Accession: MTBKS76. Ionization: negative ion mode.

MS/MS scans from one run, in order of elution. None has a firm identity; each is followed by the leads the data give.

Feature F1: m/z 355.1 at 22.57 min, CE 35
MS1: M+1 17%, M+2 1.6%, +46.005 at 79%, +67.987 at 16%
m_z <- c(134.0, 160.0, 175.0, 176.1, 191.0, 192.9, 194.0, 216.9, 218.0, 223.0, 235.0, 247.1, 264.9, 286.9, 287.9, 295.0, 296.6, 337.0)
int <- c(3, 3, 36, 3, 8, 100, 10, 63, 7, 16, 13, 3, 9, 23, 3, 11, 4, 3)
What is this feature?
Tentative composition C16H19O9-. The call may need more than this one scan.

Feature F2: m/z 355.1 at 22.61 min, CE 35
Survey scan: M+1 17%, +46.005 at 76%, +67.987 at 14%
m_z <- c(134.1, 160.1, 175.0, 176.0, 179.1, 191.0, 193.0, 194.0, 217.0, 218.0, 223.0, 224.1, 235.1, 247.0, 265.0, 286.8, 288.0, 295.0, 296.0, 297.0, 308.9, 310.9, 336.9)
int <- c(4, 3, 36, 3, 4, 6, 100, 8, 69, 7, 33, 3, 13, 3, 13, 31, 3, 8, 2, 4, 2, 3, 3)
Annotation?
Tentative composition C16H19O9-. The call may need more than this one scan.

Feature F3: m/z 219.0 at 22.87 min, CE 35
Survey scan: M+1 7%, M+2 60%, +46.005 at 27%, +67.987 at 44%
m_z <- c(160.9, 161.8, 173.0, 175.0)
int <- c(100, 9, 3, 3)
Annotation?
Tentative composition C8H5Cl2O3-. The call may need more than this one scan.

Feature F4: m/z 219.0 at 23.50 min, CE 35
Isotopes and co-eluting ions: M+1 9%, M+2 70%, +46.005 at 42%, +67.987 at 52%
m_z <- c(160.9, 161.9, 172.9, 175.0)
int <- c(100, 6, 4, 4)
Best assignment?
Tentative composition C8H5Cl2O3-. The call may need more than this one scan.

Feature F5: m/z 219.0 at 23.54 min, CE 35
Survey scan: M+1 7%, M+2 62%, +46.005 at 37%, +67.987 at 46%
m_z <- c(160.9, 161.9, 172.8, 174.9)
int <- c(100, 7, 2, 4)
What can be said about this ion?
Tentative composition C8H5Cl2O3-. The call may need more than this one scan.

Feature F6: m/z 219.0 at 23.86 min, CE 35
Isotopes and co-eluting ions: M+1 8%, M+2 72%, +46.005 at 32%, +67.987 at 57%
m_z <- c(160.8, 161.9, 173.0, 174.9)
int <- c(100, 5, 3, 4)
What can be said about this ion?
Tentative composition C8H5Cl2O3-. The call may need more than this one scan.

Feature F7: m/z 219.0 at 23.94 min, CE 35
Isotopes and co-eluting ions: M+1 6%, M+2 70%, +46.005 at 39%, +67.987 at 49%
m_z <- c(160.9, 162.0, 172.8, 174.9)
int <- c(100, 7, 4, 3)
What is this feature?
Tentative composition C8H5Cl2O3-. The call may need more than this one scan.

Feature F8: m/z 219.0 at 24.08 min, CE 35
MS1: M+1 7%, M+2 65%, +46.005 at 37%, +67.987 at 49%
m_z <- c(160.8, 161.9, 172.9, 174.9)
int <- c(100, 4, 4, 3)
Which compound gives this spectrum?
Tentative composition C8H5Cl2O3-. The call may need more than this one scan.

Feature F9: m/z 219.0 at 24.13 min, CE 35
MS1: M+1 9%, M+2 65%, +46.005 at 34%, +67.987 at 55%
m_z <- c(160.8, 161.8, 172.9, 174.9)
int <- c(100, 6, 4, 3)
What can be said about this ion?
Tentative composition C8H5Cl2O3-. The call may need more than this one scan.

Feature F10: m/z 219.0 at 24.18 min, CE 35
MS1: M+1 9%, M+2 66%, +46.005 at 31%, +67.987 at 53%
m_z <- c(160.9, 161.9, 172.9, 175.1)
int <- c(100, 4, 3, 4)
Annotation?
Tentative composition C8H5Cl2O3-. The call may need more than this one scan.

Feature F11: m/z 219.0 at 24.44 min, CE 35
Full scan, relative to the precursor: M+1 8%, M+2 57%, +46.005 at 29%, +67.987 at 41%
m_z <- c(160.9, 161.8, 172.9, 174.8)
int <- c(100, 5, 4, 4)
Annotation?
Tentative composition C8H5Cl2O3-. The call may need more than this one scan.

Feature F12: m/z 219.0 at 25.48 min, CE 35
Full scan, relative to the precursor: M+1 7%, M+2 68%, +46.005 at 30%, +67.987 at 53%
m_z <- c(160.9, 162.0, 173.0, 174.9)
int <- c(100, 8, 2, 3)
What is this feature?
Tentative composition C8H5Cl2O3-. The call may need more than this one scan.

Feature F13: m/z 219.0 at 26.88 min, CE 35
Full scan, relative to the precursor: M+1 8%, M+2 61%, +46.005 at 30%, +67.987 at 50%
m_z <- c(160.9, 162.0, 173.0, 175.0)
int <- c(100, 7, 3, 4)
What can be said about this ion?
Tentative composition C8H5Cl2O3-. The call may need more than this one scan.

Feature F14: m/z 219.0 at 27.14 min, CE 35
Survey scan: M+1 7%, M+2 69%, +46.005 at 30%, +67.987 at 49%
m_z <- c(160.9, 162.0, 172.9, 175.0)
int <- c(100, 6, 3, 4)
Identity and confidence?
Tentative composition C8H5Cl2O3-. The call may need more than this one scan.

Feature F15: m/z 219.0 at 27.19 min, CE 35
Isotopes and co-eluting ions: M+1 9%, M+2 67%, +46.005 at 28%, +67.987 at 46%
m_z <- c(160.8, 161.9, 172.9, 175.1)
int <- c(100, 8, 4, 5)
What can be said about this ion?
Tentative composition C8H5Cl2O3-. The call may need more than this one scan.
